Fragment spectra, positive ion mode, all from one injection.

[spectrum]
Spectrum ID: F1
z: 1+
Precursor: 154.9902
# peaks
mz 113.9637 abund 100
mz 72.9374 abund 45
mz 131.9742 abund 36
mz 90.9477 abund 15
Reads as inorganic or metal-containing ion. Confidence 0.80. RT = 8.1 min

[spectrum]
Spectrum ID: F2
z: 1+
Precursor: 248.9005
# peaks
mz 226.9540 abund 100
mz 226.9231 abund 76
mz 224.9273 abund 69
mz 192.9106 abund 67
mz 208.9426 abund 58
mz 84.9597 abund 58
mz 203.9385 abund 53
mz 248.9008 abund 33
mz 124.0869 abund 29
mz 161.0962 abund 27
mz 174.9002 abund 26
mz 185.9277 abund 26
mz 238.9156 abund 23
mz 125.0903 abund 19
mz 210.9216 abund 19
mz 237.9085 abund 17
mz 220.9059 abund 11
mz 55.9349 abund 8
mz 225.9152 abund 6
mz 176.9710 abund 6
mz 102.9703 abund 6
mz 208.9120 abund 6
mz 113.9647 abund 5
Reads as inorganic or metal-containing ion. Confidence 0.80. RT = 8.0 min

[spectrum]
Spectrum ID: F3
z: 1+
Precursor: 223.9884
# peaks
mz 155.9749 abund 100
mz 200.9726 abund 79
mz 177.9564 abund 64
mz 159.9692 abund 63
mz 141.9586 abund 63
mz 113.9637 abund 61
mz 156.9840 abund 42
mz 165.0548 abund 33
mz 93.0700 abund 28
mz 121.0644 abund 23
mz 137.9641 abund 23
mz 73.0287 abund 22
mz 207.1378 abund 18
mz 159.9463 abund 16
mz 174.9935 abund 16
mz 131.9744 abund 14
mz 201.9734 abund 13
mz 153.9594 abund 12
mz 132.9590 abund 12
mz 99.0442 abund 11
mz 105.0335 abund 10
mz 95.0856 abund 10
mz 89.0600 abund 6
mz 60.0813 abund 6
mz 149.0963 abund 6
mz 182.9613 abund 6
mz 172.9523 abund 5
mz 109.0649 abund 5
Reads as inorganic or metal-containing ion. Confidence 0.80. RT = 8.3 min

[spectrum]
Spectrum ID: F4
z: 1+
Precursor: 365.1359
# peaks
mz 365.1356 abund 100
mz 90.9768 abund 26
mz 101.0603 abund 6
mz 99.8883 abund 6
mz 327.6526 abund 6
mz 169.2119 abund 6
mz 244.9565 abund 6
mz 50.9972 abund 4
Best ion formula, uncertain: C20H22NaO5+. A better scan would help confirm this. RT = 8.3 min

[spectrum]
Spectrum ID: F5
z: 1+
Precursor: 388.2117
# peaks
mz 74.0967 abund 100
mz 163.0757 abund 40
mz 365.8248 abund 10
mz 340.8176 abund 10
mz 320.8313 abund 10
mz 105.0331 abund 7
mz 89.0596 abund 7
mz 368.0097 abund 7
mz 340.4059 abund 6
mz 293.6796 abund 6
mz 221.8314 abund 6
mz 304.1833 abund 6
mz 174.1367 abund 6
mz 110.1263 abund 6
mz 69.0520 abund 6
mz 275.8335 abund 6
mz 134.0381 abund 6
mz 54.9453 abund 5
Best ion formula, uncertain: C22H30NO5+. A better scan would help confirm this. Confidence 0.79. RT = 8.0 min.
Fragment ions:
  74.0967 = C4H12N+
  105.0331 = C7H5O+
  163.0757 = C10H11O2+

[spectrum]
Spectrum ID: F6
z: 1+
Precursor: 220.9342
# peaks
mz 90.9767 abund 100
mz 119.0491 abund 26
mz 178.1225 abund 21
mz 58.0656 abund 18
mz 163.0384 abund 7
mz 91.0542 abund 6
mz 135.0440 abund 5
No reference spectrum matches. No confident formula. RT = 8.1 min

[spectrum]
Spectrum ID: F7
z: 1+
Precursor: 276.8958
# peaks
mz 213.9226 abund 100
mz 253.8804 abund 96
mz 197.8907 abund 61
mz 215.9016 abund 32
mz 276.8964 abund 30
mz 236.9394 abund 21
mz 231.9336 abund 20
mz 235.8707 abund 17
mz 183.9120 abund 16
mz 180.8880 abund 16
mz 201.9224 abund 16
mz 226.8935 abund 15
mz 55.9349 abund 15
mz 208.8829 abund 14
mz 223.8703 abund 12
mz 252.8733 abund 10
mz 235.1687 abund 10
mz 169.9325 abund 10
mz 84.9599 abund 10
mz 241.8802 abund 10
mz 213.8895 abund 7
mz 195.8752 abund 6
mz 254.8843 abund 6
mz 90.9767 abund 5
Reads as inorganic or metal-containing ion. Confidence 0.80. RT = 8.0 min

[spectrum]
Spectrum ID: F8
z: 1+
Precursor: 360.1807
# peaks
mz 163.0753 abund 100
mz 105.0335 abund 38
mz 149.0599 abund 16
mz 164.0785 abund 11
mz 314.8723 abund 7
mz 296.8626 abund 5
[M+NH4]+ of C20H22O5; best candidate, uncertain: Di(propylene glycol) dibenzoate, CC(COCC(C)OC(=O)c1ccccc1)OC(=O)c1ccccc1. Class: Benzene and substituted derivatives. Confidence 0.62. RT = 8.0 min.
Chance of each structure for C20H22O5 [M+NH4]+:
  0.62 Di(propylene glycol) dibenzoate, CC(COCC(C)OC(=O)c1ccccc1)OC(=O)c1ccccc1
  0.14 2-(2-benzoyloxypropoxy)propyl benzoate, CC(COC(=O)c1ccccc1)OCC(C)OC(=O)c1ccccc1
  0.06 2-(1-benzoyloxypropan-2-yloxy)propyl benzoate, CC(COC(=O)c1ccccc1)OC(C)COC(=O)c1ccccc1
  0.04 3-(3-benzoyloxypropoxy)propyl benzoate, O=C(OCCCOCCCOC(=O)c1ccccc1)c1ccccc1
  0.14 other
Fragment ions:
  105.0335 = C7H5O+
  149.0599 = C9H9O2+
  163.0753 = C10H11O2+ (loss of C10H15NO3)

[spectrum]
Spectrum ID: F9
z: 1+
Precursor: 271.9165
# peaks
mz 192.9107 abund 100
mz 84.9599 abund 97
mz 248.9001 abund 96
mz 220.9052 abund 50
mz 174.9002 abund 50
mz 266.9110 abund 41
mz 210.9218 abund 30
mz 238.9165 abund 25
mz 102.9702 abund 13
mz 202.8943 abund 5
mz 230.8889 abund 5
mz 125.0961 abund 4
Reads as inorganic or metal-containing ion. Confidence 0.80. RT = 8.3 min

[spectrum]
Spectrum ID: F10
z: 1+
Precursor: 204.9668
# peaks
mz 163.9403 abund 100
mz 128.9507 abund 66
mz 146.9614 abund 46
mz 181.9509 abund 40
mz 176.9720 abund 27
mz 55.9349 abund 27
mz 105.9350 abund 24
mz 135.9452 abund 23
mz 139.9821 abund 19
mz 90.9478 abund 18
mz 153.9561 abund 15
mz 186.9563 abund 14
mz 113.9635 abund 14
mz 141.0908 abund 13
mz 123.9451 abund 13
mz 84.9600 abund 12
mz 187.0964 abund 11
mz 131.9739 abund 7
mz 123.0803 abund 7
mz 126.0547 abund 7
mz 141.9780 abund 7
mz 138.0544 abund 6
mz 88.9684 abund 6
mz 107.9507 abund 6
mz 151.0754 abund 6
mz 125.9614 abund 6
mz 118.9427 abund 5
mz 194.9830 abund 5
Reads as inorganic or metal-containing ion. Confidence 0.80. RT = 8.0 min

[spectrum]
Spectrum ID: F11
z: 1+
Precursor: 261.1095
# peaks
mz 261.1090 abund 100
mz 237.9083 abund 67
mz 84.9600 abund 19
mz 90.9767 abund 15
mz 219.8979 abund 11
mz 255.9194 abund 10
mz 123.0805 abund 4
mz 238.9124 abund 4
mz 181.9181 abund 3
The ion is C13H18NaO4+. This ion alone may not settle the call. RT = 8.2 min

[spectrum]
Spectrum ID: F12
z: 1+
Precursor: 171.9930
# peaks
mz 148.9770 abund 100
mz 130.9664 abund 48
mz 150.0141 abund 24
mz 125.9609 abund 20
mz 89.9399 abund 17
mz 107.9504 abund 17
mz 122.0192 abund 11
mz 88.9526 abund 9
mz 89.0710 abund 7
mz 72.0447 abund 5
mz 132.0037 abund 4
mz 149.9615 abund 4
Reads as inorganic or metal-containing ion. Confidence 0.80. RT = 8.1 min

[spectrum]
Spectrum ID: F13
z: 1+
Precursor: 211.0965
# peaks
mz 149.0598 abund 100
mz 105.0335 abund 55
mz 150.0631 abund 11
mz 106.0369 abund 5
Tentatively 2-(2-Hydroxyethoxy)ethyl benzoate, O=C(OCCOCCO)c1ccccc1 or a related isomer (C11H14O4, [M+H]+). Class: Benzene and substituted derivatives. Confidence 0.52. RT = 8.2 min.
Chance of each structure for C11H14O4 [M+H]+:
  0.45 2-(2-Hydroxyethoxy)ethyl benzoate, O=C(OCCOCCO)c1ccccc1
  0.55 other
Fragment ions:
  105.0335 = C7H5O+ (loss of C4H10O3)
  149.0598 = C9H9O2+ (loss of C2H6O2)

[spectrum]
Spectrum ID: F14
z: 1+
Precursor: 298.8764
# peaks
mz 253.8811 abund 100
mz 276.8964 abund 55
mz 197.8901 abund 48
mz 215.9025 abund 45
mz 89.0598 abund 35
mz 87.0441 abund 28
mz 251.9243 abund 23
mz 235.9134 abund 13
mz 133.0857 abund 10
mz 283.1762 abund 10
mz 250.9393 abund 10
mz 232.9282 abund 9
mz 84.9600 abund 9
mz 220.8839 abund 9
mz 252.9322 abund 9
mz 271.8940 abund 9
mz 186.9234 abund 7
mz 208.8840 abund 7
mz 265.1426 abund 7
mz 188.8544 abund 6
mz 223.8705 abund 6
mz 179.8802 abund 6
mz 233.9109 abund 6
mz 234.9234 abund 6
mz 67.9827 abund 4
Reads as inorganic or metal-containing ion. Confidence 0.80. RT = 8.0 min

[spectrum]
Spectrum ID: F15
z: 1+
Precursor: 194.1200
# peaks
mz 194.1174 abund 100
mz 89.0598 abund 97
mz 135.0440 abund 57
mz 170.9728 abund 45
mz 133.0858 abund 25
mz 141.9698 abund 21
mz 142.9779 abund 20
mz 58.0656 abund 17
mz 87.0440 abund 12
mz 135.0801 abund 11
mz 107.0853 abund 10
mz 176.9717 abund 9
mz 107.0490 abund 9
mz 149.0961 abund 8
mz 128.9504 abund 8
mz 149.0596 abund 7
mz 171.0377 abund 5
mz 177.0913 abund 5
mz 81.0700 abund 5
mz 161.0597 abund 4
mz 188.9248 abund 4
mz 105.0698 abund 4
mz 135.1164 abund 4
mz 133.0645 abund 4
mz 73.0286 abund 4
Likely formula C11H15NO2 ([M+H]+, ion C11H16NO2+). Confidence 0.85. RT = 8.2 min.
Fragment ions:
  58.0656 = C3H8N+ (loss of C8H8O2)
  73.0286 = C3H5O2+ (loss of C8H11N)
  81.0700 = C6H9+ (loss of C5H7NO2)
  87.0440 = C4H7O2+ (loss of C7H9N)
  105.0698 = C8H9+ (loss of C3H7NO2)
  107.0490 = C7H7O+ (loss of C4H9NO)
  107.0853 = C8H11+ (loss of C3H5NO2)
  133.0645 = C9H9O+ (loss of C2H7NO)
  135.0440 = C8H7O2+ (loss of C3H9N)
  135.0801 = C9H11O+ (loss of C2H5NO)
  135.1164 = C10H15+ (loss of CHNO2)
  149.0596 = C9H9O2+ (loss of C2H7N)
  149.0961 = C10H13O+ (loss of CH3NO)
  177.0913 = C11H13O2+ (loss of NH3)
  194.1174 = precursor

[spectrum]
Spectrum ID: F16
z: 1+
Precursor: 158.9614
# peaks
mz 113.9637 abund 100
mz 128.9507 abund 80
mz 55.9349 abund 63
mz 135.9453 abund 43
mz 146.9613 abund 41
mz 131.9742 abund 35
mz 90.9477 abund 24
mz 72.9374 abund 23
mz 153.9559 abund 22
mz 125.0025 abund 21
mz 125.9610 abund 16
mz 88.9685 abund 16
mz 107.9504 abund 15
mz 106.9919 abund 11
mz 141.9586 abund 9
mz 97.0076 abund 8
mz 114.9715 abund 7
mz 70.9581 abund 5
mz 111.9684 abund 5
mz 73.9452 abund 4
Reads as inorganic or metal-containing ion. Confidence 0.80. RT = 8.1 min

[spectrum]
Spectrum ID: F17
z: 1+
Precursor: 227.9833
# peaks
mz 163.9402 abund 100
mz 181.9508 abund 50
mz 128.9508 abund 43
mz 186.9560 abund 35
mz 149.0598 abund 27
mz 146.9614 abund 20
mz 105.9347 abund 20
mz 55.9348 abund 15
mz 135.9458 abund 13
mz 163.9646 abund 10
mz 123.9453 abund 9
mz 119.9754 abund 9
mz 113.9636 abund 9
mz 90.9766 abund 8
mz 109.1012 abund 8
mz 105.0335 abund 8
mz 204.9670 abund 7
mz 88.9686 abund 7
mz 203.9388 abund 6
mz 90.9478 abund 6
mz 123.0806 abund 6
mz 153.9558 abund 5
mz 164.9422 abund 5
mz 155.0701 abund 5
Reads as inorganic or metal-containing ion. Confidence 0.80. RT = 8.0 min

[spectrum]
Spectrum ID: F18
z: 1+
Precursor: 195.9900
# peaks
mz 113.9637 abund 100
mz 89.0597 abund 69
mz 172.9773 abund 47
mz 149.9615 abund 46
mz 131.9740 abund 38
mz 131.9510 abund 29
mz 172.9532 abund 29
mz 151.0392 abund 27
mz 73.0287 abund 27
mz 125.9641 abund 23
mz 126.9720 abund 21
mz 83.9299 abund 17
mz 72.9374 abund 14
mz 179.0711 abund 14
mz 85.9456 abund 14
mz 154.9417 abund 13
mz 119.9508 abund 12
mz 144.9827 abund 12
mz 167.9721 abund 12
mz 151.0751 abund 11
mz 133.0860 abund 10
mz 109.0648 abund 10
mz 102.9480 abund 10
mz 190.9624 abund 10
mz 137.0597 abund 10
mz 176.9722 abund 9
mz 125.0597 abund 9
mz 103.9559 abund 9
Reads as inorganic or metal-containing ion. Confidence 0.80. RT = 8.1 min

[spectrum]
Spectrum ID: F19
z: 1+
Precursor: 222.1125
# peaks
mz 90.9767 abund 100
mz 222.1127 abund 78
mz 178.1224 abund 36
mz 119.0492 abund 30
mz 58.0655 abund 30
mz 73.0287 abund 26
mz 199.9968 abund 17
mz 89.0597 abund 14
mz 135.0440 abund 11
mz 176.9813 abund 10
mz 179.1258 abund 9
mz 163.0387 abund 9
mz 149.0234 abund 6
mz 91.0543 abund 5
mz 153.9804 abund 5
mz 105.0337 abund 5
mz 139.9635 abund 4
Best ion formula, uncertain: C12H16NO3+. Confidence 0.61. RT = 8.2 min.
Fragment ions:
  58.0655 = C3H8N+ (loss of C9H8O3)
  73.0287 = C3H5O2+ (loss of C9H11NO)
  91.0543 = C7H7+ (loss of C5H9NO3)
  105.0337 = C7H5O+ (loss of C5H11NO2)
  119.0492 = C8H7O+ (loss of C4H9NO2)
  135.0440 = C8H7O2+ (loss of C4H9NO)
  149.0234 = C8H5O3+ (loss of C4H11N)
  163.0387 = C9H7O3+ (loss of C3H9N)
  178.1224 = C11H16NO+ (loss of CO2)
  222.1127 = precursor

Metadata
Sample origin: Homo sapiens
Instrument: Q Exactive
This injection: material: arm skin swab; extract: ethanol-water (9:1); time: day 1; method: C18 reverse phase, positive ESI, Q Exactive
